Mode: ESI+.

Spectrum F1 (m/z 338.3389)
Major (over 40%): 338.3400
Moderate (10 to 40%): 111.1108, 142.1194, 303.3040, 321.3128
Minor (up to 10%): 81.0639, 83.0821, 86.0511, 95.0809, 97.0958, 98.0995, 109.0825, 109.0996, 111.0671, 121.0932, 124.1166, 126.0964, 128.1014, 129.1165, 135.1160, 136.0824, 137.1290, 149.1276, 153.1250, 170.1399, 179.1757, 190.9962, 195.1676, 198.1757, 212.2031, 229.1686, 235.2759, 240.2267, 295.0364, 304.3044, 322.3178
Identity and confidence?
Tentatively the lipid FA 22:1 amide (C22H43NO, [M+H]+). Elutes at 358 s.

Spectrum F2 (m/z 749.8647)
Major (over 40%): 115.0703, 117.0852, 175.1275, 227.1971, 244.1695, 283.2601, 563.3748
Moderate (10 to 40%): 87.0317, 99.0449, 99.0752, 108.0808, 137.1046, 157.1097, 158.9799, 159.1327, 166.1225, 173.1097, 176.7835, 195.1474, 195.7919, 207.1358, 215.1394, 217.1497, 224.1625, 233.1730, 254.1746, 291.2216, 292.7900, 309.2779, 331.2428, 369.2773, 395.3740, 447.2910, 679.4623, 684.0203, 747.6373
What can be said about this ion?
By mass alone: 108.0808 C7H10N+, 99.0449 C5H7O2+. Elutes at 409 s.

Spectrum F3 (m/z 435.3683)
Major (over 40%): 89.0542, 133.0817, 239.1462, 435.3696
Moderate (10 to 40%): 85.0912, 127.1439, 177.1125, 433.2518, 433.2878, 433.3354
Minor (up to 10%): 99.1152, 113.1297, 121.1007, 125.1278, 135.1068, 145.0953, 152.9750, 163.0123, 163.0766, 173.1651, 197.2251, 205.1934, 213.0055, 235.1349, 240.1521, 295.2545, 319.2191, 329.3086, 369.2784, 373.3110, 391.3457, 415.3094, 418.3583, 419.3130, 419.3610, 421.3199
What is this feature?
Tentatively CCCCCCCCCCCCCCOCCOCCOCCOCCOCCO or a related isomer (C24H50O6, [M+H]+). Elutes at 305 s.

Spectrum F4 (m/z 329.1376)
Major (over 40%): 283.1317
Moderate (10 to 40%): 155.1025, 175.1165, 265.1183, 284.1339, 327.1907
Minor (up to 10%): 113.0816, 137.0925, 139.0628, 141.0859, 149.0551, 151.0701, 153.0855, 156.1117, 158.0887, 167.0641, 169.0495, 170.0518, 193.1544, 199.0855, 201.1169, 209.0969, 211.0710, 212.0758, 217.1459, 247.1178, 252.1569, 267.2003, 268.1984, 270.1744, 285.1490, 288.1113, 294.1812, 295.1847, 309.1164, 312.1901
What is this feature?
C19H21O5+; most likely C19H20O5 as [M+H]+. No structure assigned. Elutes at 158 s.
Assigned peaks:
- 169.0495 = C8H9O4+
- 265.1183 = C18H17O2+ (CH2O2 + H2O lost)
- 283.1317 = C18H19O3+ (CH2O2 lost)
Chance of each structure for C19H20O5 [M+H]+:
- Teucvin, CC1CC2OC(=O)C3=C2C(CCC3)C12CC(c1ccoc1)OC2=O: 0.22
- none of these: 0.78

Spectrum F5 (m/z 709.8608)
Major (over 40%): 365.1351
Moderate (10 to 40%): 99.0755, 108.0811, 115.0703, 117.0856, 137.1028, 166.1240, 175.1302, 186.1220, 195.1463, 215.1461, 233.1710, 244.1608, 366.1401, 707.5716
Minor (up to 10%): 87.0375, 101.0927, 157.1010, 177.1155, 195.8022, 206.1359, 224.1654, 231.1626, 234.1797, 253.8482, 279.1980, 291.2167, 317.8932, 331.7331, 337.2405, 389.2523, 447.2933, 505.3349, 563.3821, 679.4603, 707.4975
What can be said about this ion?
By mass alone: 157.1010 C12H13+, 108.0811 C7H10N+. Elutes at 436 s.

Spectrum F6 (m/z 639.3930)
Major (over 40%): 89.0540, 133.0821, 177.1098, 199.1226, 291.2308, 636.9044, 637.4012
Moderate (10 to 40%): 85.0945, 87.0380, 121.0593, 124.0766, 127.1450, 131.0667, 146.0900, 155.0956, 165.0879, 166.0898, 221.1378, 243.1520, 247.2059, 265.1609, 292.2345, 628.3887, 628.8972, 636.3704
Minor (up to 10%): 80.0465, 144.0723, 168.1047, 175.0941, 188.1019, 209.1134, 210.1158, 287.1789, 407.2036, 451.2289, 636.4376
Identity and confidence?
By mass alone: 146.0900 C5H12N3O2+, 124.0766 C7H10NO+. Elutes at 278 s.

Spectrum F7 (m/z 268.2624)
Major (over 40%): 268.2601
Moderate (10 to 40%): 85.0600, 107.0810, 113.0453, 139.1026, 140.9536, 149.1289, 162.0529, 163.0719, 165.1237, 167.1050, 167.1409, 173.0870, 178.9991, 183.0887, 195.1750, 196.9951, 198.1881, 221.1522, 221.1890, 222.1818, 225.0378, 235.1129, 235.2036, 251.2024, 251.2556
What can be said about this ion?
Best ion formula, uncertain: C17H34NO+. Another ion of the same compound would help confirm this. Elutes at 247 s.

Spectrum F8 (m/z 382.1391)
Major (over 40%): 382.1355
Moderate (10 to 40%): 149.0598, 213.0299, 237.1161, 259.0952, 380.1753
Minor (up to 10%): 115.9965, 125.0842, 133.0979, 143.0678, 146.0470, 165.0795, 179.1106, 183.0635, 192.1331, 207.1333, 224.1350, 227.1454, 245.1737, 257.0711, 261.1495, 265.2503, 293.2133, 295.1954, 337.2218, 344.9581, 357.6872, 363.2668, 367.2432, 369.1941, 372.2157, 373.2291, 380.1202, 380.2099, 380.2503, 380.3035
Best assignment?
Ranked ion formulas (unconfirmed): C20H20N3O5+ (48% of fragment height). Elutes at 245 s.

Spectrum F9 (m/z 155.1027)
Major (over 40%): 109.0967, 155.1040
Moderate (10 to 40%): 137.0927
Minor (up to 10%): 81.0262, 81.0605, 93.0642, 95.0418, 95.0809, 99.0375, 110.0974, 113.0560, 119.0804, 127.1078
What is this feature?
Neutral losses: H2O to 137.0927, CH2O2 to 109.0967. Elutes at 214 s.

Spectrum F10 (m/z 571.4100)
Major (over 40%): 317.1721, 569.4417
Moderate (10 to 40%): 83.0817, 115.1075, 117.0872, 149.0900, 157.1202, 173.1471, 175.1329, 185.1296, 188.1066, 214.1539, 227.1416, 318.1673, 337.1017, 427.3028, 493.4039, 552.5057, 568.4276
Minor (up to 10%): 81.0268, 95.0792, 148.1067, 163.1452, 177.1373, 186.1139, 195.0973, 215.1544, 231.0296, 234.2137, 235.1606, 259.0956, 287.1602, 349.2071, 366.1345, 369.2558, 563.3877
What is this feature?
By mass alone: 149.0900 C5H13N2O3+. Elutes at 369 s.

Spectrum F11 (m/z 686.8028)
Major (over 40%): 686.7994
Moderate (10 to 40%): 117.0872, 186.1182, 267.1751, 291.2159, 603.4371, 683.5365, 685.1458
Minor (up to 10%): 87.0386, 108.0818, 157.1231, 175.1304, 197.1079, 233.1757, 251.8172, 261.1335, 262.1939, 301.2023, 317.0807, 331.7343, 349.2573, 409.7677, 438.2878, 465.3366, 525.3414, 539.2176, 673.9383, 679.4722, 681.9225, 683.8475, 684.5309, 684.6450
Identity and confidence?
By mass alone: 157.1231 C9H17O2+, 108.0818 C7H10N+. Elutes at 376 s.

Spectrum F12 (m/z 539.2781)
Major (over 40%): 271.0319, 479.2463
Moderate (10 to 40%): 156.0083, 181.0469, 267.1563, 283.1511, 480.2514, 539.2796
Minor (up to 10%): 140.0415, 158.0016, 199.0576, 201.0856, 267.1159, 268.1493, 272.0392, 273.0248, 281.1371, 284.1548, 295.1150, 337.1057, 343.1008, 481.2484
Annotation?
Ranked ion formulas (unconfirmed): C27H43N2O7S+ (96% of fragment height). Elutes at 145 s.

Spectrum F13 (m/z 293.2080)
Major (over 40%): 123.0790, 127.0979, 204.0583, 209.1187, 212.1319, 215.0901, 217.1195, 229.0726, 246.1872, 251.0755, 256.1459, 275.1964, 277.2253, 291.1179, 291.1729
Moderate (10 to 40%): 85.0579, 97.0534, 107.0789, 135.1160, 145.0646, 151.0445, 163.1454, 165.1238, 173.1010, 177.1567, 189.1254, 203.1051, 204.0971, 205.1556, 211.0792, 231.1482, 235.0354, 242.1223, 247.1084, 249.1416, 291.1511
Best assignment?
Best ion formula, uncertain: C18H29O3+. A better scan would help confirm this. Elutes at 193 s.

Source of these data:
Organism or sample type: Homo sapiens
MS platform: maXis
Material: skin
Clinical group: healthy
Study: DrugMetabolism
